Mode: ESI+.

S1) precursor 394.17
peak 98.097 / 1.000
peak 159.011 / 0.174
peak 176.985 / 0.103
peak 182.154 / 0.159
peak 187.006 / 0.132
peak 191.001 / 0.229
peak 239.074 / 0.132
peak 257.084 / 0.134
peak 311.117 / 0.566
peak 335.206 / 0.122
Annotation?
By mass alone: 98.097 C6H12N+. RT 351 s.

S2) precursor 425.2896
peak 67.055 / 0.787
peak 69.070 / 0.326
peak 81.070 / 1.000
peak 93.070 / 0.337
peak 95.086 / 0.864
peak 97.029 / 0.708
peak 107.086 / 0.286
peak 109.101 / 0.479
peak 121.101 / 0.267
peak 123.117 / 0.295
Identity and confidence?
By mass alone: 123.117 C9H15+, 109.101 C8H13+, 107.086 C8H11+, 97.029 C5H5O2+, 95.086 C7H11+, 93.070 C7H9+, 81.070 C6H9+, 69.070 C5H9+, 67.055 C5H7+. RT 354 s.

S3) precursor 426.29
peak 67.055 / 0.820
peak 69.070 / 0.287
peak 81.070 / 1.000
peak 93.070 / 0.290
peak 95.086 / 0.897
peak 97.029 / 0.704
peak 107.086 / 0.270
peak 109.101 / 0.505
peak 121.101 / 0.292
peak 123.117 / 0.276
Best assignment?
By mass alone: 123.117 C9H15+, 109.101 C8H13+, 107.086 C8H11+, 97.029 C5H5O2+, 95.086 C7H11+, 93.070 C7H9+, 81.070 C6H9+, 69.070 C5H9+, 67.055 C5H7+. RT 354 s.

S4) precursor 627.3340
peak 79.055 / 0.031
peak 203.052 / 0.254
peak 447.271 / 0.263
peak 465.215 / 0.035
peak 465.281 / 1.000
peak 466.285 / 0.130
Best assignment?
Unknown. RT 355 s.

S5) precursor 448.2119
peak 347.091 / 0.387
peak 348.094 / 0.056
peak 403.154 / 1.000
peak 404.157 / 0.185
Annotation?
Unknown. RT 365 s.

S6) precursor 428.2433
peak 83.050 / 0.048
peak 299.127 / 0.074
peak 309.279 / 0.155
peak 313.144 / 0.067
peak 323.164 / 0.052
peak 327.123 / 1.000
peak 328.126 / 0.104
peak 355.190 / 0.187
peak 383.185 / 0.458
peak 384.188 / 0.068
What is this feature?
Unassigned. RT 367 s.

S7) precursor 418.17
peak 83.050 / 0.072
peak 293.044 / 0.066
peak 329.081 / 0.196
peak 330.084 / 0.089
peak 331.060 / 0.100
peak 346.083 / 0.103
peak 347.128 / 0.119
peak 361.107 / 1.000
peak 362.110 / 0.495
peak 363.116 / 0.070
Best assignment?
Reads as iron adduct ion (FeC18H36NO4S+). RT 372 s.

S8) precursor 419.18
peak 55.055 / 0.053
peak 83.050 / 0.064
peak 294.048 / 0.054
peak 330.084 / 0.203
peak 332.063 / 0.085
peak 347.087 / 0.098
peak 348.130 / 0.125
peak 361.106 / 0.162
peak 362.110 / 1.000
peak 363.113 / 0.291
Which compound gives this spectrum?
By mass alone: 83.050 C5H7O+. RT 373 s.

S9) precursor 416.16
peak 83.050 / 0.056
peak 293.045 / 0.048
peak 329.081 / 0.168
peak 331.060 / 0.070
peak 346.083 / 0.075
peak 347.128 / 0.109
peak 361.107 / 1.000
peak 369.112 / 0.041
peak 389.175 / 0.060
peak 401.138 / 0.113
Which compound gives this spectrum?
By mass alone: 83.050 C5H7O+. RT 374 s.

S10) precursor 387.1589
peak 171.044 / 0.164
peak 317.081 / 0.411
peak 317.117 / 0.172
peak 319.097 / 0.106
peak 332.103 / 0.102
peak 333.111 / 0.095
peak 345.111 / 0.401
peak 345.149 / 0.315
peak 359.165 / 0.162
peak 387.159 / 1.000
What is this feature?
No annotation. RT 375 s.

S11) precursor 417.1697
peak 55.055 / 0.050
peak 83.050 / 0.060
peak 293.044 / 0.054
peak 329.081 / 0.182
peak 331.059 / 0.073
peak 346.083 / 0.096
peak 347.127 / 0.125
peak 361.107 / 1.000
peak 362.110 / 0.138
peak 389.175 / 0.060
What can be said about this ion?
By mass alone: 83.050 C5H7O+, 55.055 C4H7+. RT 376 s.

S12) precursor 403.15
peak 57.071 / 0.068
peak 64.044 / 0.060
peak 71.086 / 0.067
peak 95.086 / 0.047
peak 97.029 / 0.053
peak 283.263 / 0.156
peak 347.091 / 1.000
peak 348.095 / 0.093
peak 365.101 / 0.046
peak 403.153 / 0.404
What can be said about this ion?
By mass alone: 97.029 C5H5O2+, 71.086 C5H11+. RT 376 s.

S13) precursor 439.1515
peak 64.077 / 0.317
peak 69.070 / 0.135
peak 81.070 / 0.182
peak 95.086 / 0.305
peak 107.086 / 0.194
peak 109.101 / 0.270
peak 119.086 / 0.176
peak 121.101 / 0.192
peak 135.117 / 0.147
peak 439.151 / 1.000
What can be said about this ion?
By mass alone: 119.086 C9H11+, 109.101 C8H13+, 107.086 C8H11+, 95.086 C7H11+, 81.070 C6H9+, 69.070 C5H9+. RT 376 s.

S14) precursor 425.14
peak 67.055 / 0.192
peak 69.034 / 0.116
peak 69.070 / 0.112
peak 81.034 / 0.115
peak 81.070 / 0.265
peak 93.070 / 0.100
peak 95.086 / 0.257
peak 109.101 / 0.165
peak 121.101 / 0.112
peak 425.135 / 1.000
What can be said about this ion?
By mass alone: 109.101 C8H13+, 95.086 C7H11+, 93.070 C7H9+, 81.070 C6H9+, 81.034 C5H5O+, 69.070 C5H9+, 69.034 C4H5O+, 67.055 C5H7+. RT 376 s.

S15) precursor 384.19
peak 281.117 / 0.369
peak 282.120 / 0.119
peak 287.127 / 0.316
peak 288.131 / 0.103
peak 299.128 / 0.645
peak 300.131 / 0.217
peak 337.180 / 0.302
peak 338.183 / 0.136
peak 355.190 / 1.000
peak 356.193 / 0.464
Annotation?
Best ion formula, uncertain: C23H27O5+. What was isolated is the M+1 isotope of that ion. RT 379 s.

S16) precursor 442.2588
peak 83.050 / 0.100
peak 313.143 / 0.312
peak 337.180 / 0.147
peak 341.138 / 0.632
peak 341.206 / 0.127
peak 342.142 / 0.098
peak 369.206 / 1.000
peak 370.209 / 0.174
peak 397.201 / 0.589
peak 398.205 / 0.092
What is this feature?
By mass alone: 83.050 C5H7O+. RT 379 s.

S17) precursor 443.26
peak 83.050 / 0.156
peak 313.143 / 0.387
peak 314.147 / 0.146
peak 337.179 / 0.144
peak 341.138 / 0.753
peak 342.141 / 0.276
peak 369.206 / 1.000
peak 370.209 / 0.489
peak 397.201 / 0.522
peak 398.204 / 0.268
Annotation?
By mass alone: 83.050 C5H7O+. RT 380 s.

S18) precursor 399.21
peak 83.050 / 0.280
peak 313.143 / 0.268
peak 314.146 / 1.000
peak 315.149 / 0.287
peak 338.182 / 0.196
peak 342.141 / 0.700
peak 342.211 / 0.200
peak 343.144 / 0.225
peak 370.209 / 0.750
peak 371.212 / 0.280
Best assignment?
By mass alone: 83.050 C5H7O+. RT 380 s.

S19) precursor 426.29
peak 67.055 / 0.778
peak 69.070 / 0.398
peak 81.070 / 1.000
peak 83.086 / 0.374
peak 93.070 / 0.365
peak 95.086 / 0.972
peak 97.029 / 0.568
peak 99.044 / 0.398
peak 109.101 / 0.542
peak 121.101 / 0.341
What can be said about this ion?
By mass alone: 109.101 C8H13+, 99.044 C5H7O2+, 97.029 C5H5O2+, 95.086 C7H11+, 93.070 C7H9+, 83.086 C6H11+, 81.070 C6H9+, 69.070 C5H9+, 67.055 C5H7+. RT 381 s.

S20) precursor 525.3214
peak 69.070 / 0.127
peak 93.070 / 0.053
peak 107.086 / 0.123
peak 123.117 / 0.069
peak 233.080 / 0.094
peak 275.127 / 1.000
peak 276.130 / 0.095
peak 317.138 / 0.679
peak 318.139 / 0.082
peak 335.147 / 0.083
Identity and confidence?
By mass alone: 123.117 C9H15+, 107.086 C8H11+, 93.070 C7H9+, 69.070 C5H9+. RT 383 s.

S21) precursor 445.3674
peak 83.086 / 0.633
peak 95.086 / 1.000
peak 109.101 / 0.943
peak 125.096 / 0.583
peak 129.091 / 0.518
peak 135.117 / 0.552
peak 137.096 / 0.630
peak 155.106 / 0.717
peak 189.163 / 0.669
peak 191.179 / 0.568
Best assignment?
By mass alone: 137.096 C9H13O+, 135.117 C10H15+, 129.091 C7H13O2+, 125.096 C8H13O+, 109.101 C8H13+, 95.086 C7H11+, 83.086 C6H11+. RT 384 s.

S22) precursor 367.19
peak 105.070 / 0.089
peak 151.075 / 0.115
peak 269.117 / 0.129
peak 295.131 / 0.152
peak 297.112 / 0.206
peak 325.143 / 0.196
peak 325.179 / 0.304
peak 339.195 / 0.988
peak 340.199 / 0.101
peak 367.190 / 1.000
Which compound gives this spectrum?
By mass alone: 105.070 C8H9+. RT 385 s.

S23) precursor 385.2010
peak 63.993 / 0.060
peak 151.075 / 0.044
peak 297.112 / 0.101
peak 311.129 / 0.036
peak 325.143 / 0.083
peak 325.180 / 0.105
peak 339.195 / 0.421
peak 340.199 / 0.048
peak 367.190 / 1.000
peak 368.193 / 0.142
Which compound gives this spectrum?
No confident match or formula. RT 387 s.

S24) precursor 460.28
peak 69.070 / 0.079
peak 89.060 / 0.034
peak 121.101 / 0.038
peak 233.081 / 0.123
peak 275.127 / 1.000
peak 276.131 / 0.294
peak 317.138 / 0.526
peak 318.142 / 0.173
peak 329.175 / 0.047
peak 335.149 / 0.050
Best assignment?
By mass alone: 69.070 C5H9+. RT 388 s.

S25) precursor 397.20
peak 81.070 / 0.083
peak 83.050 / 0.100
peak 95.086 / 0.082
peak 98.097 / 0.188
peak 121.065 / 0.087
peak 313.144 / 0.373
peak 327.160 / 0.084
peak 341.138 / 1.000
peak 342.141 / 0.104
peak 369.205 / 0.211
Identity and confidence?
By mass alone: 121.065 C8H9O+, 98.097 C6H12N+, 95.086 C7H11+, 83.050 C5H7O+, 81.070 C6H9+. RT 388 s.

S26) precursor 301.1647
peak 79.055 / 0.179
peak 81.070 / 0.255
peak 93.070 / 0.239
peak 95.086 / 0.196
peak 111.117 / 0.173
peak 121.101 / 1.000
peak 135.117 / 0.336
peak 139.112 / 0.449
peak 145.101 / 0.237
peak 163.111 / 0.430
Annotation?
By mass alone: 139.112 C9H15O+, 135.117 C10H15+, 111.117 C8H15+, 95.086 C7H11+, 93.070 C7H9+, 81.070 C6H9+, 79.055 C6H7+. RT 390 s.

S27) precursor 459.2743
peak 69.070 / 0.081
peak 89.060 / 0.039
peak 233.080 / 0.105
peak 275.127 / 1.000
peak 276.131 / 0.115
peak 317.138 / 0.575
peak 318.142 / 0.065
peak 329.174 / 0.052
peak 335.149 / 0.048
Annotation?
By mass alone: 69.070 C5H9+. RT 391 s.

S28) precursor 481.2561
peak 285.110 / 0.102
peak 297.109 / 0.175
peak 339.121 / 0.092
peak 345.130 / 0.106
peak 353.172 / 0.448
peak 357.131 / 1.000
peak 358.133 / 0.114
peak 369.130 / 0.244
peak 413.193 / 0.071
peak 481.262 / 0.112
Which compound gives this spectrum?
Not annotated. RT 392 s.

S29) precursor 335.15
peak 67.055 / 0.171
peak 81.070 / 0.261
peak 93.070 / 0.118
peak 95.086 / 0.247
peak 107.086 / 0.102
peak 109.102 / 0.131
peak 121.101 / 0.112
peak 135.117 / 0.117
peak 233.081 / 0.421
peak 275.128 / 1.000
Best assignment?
By mass alone: 135.117 C10H15+, 109.102 C8H13+, 107.086 C8H11+, 95.086 C7H11+, 93.070 C7H9+, 81.070 C6H9+, 67.055 C5H7+. RT 392 s.

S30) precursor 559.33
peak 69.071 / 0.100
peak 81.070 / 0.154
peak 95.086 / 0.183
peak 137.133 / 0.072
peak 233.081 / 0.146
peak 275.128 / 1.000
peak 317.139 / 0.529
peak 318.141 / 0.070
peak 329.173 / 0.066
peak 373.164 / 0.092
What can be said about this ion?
By mass alone: 137.133 C10H17+, 95.086 C7H11+, 81.070 C6H9+. RT 393 s.

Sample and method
Sample origin: Euphorbiaceae
Mass spectrometer: Q-Exactive Plus
Preparation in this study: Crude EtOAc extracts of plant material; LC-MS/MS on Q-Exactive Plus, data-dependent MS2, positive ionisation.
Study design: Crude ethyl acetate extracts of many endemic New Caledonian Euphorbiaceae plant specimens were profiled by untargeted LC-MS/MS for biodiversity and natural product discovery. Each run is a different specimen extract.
Material: plant crude extract
Extract: ethyl acetate
Method: Q-Exactive Plus, ddMS2, positive mode
Setting: New Caledonia
Data set: New Caledonian Euphorbiaceae part2
